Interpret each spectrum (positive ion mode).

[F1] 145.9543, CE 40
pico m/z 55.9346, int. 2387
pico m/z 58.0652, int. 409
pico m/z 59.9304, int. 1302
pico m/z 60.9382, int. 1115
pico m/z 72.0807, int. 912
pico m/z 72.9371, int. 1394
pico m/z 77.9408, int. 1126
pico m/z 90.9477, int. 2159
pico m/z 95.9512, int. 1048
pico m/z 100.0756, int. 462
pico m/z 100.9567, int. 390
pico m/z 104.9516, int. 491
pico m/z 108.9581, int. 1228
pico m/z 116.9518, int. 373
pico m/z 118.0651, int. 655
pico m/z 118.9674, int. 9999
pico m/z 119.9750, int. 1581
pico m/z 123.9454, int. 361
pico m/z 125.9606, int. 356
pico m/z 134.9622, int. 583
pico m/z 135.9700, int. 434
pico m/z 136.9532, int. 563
Reads as inorganic or metal-containing ion. tR 28 s.

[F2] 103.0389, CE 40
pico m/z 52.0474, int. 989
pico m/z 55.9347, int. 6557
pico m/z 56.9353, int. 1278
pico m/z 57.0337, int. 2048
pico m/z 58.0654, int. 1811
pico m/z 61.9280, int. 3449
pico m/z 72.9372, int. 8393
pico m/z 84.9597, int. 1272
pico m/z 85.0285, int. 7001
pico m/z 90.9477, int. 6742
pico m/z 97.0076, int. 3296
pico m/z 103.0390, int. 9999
Ion C4H7O3+, likely [M+H]+ of C4H6O3; structure open. Much of the strong signal is not assigned to this ion. tR 3 s.

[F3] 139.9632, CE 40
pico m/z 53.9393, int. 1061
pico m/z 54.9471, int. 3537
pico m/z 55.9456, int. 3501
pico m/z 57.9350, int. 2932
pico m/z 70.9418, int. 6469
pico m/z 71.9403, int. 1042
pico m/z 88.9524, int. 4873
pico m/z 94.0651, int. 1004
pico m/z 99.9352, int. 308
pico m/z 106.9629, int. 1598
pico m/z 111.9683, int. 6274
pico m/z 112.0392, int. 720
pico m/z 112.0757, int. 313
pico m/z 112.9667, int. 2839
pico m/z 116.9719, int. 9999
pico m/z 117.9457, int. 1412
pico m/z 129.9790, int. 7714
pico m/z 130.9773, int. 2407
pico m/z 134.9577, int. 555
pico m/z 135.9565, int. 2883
Reads as inorganic or metal-containing ion. tR 28 s.

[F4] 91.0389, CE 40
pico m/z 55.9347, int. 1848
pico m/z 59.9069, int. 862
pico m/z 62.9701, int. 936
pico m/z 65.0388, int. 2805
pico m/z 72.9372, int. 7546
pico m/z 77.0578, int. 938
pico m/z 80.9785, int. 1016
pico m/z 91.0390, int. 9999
Ion C3H7O3+, likely [M+H]+ of C3H6O3; structure open. tR 2 s.

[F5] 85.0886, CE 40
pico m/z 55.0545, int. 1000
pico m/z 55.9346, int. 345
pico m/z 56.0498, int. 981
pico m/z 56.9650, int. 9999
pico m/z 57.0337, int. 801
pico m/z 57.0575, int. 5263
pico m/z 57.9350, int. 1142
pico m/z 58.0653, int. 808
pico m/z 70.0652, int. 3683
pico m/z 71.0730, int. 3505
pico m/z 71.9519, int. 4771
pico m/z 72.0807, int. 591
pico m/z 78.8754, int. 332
Precursor loses C2H4 to 57.0575. No confident formula. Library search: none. The spectrum may be mixed. tR 30 s.

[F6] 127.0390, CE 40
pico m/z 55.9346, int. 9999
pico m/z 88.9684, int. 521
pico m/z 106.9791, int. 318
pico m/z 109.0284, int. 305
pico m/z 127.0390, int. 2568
Ion formula probably C6H7O3+. Much of the strong signal is not assigned to this ion. The spectrum may be mixed. tR 3 s.

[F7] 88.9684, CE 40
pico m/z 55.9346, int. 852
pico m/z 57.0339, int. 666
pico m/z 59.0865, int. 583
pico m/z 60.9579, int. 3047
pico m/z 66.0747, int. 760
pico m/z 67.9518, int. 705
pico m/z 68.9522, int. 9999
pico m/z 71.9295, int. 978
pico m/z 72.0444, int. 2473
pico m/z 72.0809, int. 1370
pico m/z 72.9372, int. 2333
Reads as inorganic or metal-containing ion. The spectrum may be mixed. tR 8 s.

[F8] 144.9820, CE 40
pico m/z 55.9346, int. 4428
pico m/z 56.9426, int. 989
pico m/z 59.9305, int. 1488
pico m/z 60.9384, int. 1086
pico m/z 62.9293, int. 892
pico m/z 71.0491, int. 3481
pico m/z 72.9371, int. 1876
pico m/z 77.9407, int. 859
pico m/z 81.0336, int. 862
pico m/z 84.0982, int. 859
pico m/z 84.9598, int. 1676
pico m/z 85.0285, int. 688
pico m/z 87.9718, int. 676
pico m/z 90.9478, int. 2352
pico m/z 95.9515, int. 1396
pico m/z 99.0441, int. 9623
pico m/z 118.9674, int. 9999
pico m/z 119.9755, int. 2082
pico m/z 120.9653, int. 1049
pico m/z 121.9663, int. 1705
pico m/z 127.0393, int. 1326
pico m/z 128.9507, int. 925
Reads as inorganic or metal-containing ion. The spectrum may be mixed. tR 28 s.

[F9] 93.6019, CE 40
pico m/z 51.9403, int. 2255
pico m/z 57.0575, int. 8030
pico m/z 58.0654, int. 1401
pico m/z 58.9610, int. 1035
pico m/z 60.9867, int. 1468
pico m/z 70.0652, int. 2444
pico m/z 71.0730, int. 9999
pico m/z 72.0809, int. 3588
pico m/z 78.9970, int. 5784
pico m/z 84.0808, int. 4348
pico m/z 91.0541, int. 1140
No confident formula. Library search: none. tR 30 s.

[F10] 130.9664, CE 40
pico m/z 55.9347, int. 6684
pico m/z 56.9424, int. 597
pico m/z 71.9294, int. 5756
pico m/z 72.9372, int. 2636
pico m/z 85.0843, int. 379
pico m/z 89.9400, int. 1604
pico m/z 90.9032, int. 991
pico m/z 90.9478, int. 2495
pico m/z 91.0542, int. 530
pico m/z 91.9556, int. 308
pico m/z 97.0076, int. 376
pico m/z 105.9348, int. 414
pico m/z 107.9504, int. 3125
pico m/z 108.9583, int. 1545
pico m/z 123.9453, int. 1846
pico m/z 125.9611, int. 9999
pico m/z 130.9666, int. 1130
Reads as inorganic or metal-containing ion. tR 2 s.

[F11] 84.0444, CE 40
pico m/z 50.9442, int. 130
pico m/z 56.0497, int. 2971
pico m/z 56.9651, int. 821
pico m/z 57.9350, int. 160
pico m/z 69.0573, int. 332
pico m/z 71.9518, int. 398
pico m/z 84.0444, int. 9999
Ion C4H6NO+, likely [M+H]+ of C4H5NO; structure open. tR 13 s.
Peak formulas, by exact mass: 84.0444 precursor; 56.0497 C3H6N+ loss of CO

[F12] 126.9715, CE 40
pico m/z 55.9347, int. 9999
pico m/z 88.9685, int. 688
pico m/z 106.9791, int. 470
Reads as inorganic or metal-containing ion. The spectrum may be mixed. tR 2 s.

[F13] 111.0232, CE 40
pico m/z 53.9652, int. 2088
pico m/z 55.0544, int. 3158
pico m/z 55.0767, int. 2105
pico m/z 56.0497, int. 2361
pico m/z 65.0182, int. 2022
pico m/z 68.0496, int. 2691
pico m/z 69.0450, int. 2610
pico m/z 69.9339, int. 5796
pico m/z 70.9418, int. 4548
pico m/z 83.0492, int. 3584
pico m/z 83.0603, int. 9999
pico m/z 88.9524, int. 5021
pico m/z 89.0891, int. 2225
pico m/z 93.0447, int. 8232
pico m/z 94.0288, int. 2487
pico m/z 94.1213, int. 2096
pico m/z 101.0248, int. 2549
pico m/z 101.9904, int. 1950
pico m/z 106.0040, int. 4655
Precursor loses CH2O2 to 65.0182. No confident formula. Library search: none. tR 16 s.

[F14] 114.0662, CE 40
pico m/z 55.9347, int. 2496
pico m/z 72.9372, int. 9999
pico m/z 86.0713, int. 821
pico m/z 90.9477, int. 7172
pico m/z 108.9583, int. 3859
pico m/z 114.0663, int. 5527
Ion formula probably C4H8N3O+. The call may need more than this one scan. Much of the strong signal is not assigned to this ion. The spectrum may be mixed. tR 6 s.

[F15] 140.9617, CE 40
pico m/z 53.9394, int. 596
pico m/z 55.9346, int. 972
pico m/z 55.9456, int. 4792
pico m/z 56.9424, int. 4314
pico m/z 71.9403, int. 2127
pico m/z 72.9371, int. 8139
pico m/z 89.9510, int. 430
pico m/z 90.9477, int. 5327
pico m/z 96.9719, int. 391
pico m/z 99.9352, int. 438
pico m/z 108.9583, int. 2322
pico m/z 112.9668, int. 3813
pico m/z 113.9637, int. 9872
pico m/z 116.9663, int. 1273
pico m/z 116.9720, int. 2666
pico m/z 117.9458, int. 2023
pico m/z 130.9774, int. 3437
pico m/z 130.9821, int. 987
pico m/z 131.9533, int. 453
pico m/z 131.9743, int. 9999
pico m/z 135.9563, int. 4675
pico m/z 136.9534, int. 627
Reads as inorganic or metal-containing ion. The spectrum may be mixed. tR 28 s.

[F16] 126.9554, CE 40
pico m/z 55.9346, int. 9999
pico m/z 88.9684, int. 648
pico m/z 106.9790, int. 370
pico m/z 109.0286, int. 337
Reads as inorganic or metal-containing ion. The spectrum may be mixed. tR 26 s.

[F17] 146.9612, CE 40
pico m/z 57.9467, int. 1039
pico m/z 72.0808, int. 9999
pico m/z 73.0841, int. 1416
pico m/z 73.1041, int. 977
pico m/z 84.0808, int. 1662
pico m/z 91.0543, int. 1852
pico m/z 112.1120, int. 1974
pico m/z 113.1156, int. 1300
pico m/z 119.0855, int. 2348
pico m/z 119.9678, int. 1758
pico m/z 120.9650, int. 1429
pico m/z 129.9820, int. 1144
No confident formula. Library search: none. tR 29 s.

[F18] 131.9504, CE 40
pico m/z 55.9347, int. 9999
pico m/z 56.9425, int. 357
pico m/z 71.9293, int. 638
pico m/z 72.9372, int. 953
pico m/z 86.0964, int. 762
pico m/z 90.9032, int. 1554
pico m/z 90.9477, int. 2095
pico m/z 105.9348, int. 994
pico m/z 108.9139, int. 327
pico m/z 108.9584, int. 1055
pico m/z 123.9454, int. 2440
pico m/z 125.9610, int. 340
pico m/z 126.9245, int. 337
Reads as inorganic or metal-containing ion. The spectrum may be mixed. tR 3 s.

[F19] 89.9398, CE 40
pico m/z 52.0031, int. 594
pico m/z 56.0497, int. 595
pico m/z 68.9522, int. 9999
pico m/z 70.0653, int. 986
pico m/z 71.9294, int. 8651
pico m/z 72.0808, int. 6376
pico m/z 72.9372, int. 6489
Reads as inorganic or metal-containing ion. The spectrum may be mixed. tR 4 s.

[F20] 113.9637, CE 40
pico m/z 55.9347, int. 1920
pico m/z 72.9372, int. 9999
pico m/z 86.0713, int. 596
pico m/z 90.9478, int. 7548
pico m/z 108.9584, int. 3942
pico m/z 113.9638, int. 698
Reads as iron adduct ion (FeC2H4NO+). tR 6 s.

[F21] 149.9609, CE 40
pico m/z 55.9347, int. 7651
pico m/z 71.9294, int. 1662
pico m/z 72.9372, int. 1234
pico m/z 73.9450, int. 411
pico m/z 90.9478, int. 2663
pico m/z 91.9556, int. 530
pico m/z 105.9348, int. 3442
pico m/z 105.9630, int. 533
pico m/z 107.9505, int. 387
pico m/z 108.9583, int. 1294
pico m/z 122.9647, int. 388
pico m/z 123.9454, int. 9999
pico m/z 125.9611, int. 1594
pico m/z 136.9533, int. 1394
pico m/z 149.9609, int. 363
Reads as inorganic or metal-containing ion. tR 1 s.

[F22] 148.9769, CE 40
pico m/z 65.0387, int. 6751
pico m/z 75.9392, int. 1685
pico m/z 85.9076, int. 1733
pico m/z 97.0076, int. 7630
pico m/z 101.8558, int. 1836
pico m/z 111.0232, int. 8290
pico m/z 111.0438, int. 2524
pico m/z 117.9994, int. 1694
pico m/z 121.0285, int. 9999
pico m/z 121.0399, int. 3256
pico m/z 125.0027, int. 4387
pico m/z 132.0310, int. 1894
No confident formula. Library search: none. tR 22 s.

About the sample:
Sample origin: Homo sapiens
Mass spectrometer: Thermo Q Exactive HF-X Orbitrap
Sample metadata: material: monocytes (cultured cells); method: reversed phase C18, positive mode; treatment: beta-glucan; sample source: Cultured cells
Project: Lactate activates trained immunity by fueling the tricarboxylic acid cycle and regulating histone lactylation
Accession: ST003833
